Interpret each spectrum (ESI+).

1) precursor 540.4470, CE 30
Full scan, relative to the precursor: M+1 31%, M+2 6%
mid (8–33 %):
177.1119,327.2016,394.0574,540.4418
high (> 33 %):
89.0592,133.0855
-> Tentatively CCCCCCCCCCCCCCOCCOCCOCCOCCOCCOCCOCCO or a related isomer (C28H58O8, [M+NH4]+). Observed at 1340 s.
Peaks:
- 327.2016: C14H31O8+
- 540.4418: C28H62NO8+ (precursor)
Ranked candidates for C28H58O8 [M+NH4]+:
- CCCCCCCCCCCCCCOCCOCCOCCOCCOCCOCCOCCO, p=0.60
- not listed, p=0.40

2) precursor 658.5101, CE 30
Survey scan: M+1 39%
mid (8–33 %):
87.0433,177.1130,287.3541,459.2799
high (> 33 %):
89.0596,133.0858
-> Likely formula C33H68O11 ([M+NH4]+, ion C33H72NO11+). Observed at 1341 s.
Peaks:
- 87.0433: C4H7O2+
- 89.0596: C4H9O2+
- 133.0858: C6H13O3+
- 459.2799: C20H43O11+
Ranked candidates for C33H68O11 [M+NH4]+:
- C13-Alcohol-10-ethoxylate, CCCCCCCCCCCCCOCCOCCOCCOCCOCCOCCOCCOCCOCCOCCO, p=0.23
- CCCCCCCCCCCC(C)OCCOCCOCCOCCOCCOCCOCCOCCOCCOCCO, p=0.20
- CC(C)CCCCCCCCCCOCCOCCOCCOCCOCCOCCOCCOCCOCCOCCO, p=0.05
- not listed, p=0.52

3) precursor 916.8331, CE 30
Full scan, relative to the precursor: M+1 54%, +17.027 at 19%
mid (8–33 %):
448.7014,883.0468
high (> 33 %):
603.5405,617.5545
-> The ion is C58H110NO6+. This scan alone may not settle the call. Observed at 1341 s.

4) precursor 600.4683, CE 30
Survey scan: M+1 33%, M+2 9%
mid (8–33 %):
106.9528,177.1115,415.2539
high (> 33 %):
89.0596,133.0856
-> [M+NH4]+ of C30H62O10; probably Polidocanol, CCCCCCCCCCCCOCCOCCOCCOCCOCCOCCOCCOCCOCCO or a near isomer. Likely class: Organooxygen compounds. Observed at 1341 s.
Peaks:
- 89.0596: C4H9O2+
- 133.0856: C6H13O3+
- 177.1115: C8H17O4+
- 415.2539: C18H39O10+
Ranked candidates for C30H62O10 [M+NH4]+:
- Polidocanol, CCCCCCCCCCCCOCCOCCOCCOCCOCCOCCOCCOCCOCCO, p=0.72
- not listed, p=0.28

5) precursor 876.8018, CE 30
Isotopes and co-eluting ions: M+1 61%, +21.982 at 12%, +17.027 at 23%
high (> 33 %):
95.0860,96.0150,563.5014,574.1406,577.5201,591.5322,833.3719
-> The ion is C55H106NO6+. Observed at 1341 s.

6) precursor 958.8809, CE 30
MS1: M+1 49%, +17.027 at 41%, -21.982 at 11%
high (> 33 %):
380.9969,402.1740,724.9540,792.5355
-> Best ion formula, uncertain: C61H116NO6+. This scan alone may not settle the call. Some main peaks are unassigned, so the spectrum may be mixed. Observed at 1341 s.

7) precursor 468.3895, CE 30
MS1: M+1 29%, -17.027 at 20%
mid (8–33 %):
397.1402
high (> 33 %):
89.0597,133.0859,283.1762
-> Best ion formula, uncertain: C24H54NO7+. This scan alone may not settle the call. Observed at 1342 s.
Ranked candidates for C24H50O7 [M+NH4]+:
- Hexaethylene glycol monododecyl ether, CCCCCCCCCCCCOCCOCCOCCOCCOCCOCCO, p=0.19
- not listed, p=0.81

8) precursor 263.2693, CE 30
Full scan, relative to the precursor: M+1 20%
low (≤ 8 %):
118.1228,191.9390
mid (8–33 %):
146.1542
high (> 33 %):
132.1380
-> Best ion formula, uncertain: C14H35N2O2+. This scan alone may not settle the call. Observed at 1342 s.
Peaks:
- 118.1228: C6H16NO+
- 132.1380: C7H18NO+
- 146.1542: C8H20NO+

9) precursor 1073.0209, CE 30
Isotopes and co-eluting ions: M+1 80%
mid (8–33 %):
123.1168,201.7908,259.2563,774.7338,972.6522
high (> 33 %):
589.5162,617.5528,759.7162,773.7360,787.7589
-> Best ion formula, uncertain: C69H134NO6+. This scan alone may not settle the call. Observed at 1343 s.

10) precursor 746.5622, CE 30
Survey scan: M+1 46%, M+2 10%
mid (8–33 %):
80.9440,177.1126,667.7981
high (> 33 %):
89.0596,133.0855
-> Likely formula C37H76O13 ([M+NH4]+, ion C37H80NO13+). Observed at 1343 s.
Peaks:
- 89.0596: C4H9O2+
- 133.0855: C6H13O3+
- 177.1126: C8H17O4+
Ranked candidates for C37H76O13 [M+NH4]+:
- CCCCCCCCCCCCCOCCOCCOCCOCCOCCOCCOCCOCCOCCOCCOCCOCCO, p=0.22
- CC(C)CCCCCCCCCCOCCOCCOCCOCCOCCOCCOCCOCCOCCOCCOCCOCCO, p=0.03
- not listed, p=0.75

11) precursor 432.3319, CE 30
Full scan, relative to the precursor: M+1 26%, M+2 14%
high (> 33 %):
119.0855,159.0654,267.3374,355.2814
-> Best ion formula, uncertain: C23H46NO6+. This scan alone may not settle the call. Observed at 1343 s.

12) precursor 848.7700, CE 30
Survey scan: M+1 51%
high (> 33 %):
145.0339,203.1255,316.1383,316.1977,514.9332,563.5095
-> Best ion formula, uncertain: C53H102NO6+. Some main peaks are unassigned, so the spectrum may be mixed. Observed at 1343 s.

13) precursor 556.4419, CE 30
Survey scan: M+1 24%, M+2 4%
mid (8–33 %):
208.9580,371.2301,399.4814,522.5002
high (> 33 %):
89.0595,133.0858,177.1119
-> [M+NH4]+ of C28H58O9; probably Octaethylene glycol monododecyl ether, CCCCCCCCCCCCOCCOCCOCCOCCOCCOCCOCCOCCO or a near isomer. Observed at 1343 s.
Peaks:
- 89.0595: C4H9O2+
- 133.0858: C6H13O3+
- 177.1119: C8H17O4+
Ranked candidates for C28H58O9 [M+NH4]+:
- Octaethylene glycol monododecyl ether, CCCCCCCCCCCCOCCOCCOCCOCCOCCOCCOCCOCCO, p=0.74
- not listed, p=0.26

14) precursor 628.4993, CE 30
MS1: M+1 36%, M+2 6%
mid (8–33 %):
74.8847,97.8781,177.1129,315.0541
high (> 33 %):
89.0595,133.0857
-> Tentatively CCCCCCCCCCCCCCOCCOCCOCCOCCOCCOCCOCCOCCOCCO or a related isomer (C32H66O10, [M+NH4]+). Likely class: Organooxygen compounds. Observed at 1343 s.
Peaks:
- 89.0595: C4H9O2+
- 133.0857: C6H13O3+
Ranked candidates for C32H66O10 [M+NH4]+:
- CCCCCCCCCCCCCCOCCOCCOCCOCCOCCOCCOCCOCCOCCO, p=0.64
- not listed, p=0.36

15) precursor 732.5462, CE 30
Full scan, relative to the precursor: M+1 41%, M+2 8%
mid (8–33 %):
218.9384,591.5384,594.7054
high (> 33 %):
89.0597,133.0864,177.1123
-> Likely formula C36H74O13 ([M+NH4]+, ion C36H78NO13+). Likely class: Organooxygen compounds. Observed at 1343 s.
Peaks:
- 89.0597: C4H9O2+
- 133.0864: C6H13O3+
- 177.1123: C8H17O4+
Ranked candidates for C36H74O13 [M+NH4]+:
- CCCCCCCCCCCCOCCOCCOCCOCCOCCOCCOCCOCCOCCOCCOCCOCCO, p=0.46
- not listed, p=0.54

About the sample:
Organism or sample type: Caenorhabditis elegans
Mass spectrometer: Thermo Orbitrap ID-X Tribrid
Sample metadata: genotype: osm-8(dr170) ptr-23(dr180) double mutant; material: whole worms (day 1 adults); time: day 1 adult; method: positive mode lipidomics, C18; medium: NGM plates with OP50, 51 mM NaCl; chromatography: Reversed phase; Thermo Accucore Vanquish C18+ UHPLC (100 x 2.1mm, 1.5um)
Title: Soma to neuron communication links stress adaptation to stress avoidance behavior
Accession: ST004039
